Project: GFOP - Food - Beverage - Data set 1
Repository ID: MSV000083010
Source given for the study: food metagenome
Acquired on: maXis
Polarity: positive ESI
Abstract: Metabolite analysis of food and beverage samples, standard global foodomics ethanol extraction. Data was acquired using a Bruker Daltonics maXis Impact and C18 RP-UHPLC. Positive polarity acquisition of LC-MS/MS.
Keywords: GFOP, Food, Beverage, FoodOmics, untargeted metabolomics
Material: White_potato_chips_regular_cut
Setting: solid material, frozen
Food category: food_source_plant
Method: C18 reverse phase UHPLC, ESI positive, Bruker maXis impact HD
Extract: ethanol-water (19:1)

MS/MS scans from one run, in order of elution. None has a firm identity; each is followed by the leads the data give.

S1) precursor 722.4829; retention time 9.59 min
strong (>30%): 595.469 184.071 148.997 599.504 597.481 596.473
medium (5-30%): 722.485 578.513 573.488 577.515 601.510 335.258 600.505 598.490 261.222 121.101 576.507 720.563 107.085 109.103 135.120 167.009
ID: Small ions: 121.101 C9H13+, 107.085 C8H11+.

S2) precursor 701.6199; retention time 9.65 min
strong (>30%): 573.487 [C37H65O4+] 384.327 [C26H42NO+] 339.290 [C21H39O3+] 574.492 401.355 575.502 [C37H67O4+]
medium (5-30%): 665.596 [C44H77N2O2+] 699.479 385.327 340.293 576.506 699.976 698.965 698.469 666.599 364.259 [C22H36O4+•] 355.296 [C20H39N2O3+] 313.275 [C22H35N+•] 279.268 [C19H35O+] 184.074 109.101 [C8H13+] 600.521
ID: Ion formula probably C44H81N2O4+.
Chance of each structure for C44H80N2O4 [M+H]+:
  CCCCCCC(O)CCCCCCCCCCC(=O)NCc1cccc(CNC(=O)CCCCCCCCCCC(O)CCCCCC)c1 14%
  CCCCCCC(O)CCCCCCCCCCC(=O)NCc1ccc(CNC(=O)CCCCCCCCCCC(O)CCCCCC)cc1 8%
  something else 78%

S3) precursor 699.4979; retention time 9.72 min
strong (>30%): 573.489 [C37H65O4+] 339.290 [C21H39O3+] 574.493 [C37H66O4+•] 575.505 [C37H67O4+] 599.502 [C39H67O4+]
medium (5-30%): 313.272 [C19H37O3+] 340.296 384.327 364.261 [C22H36O4+•] 576.506 263.241 239.236 [C16H31O+] 401.354 317.243 335.257 [C21H35O3+] 600.510 [C39H68O4+•] 279.274 121.101 [C9H13+] 261.221 [C18H29O+] 183.040 265.248 561.523 [C37H69O3+]
ID: C39H72O8P+; most likely C39H71O8P as [M+H]+. No structure assigned.
Chance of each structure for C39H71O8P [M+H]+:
  CCC=CCC=CCC=CCCCCCCCC(=O)OC(COC(=O)CCCCCCCCCCCCCCC)COP(=O)(O)OCC 26%
  CCC=CCC=CCC=CCCCCCCCCCC(=O)OC(COC(=O)CCCCCCCCCCCCC)COP(=O)(O)OCC 7%
  CCC=CCC=CCC=CCCCCCCCC(=O)OCC(COP(=O)(O)OCC)OC(=O)CCCCCCCCCCCCCCC (in silico) 4%
  something else 63%
